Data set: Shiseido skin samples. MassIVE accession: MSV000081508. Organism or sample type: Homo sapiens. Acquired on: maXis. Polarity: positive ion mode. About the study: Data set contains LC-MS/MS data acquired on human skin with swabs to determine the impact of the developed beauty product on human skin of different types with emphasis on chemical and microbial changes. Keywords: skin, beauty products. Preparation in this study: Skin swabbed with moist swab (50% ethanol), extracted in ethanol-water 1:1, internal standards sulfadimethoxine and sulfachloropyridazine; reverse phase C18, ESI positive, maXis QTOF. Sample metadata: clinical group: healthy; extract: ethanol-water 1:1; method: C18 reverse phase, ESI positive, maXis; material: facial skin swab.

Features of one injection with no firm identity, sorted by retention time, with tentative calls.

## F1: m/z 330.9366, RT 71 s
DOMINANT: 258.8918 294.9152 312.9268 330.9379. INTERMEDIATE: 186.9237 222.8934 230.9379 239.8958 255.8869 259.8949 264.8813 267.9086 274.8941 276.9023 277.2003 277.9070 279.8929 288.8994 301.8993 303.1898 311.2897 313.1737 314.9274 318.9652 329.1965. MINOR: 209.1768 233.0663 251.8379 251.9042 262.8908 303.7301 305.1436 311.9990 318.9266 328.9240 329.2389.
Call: Precursor loses H2O to 312.9268, 2 H2O to 294.9152, 3 H2O to 276.9023. No formula scored well. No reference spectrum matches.

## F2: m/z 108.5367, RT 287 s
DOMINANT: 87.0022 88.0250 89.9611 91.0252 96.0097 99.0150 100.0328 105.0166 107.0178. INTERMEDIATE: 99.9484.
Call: No formula scored well. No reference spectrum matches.

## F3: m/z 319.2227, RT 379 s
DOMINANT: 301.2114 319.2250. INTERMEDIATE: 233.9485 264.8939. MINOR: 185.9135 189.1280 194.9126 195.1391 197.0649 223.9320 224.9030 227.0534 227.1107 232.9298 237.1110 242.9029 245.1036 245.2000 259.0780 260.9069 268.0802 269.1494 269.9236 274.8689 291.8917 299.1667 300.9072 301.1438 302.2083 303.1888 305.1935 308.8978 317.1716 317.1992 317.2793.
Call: Best ion formula, uncertain: C18H32NaO3+. Another ion of the same compound would help confirm this.

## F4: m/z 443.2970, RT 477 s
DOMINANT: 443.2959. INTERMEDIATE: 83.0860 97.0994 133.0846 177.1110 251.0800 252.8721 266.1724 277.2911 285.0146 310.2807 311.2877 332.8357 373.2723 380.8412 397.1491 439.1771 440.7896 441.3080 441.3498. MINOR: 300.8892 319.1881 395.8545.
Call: By mass alone: 97.0994 C7H13+, 83.0860 C6H11+. No formula scored well. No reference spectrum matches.
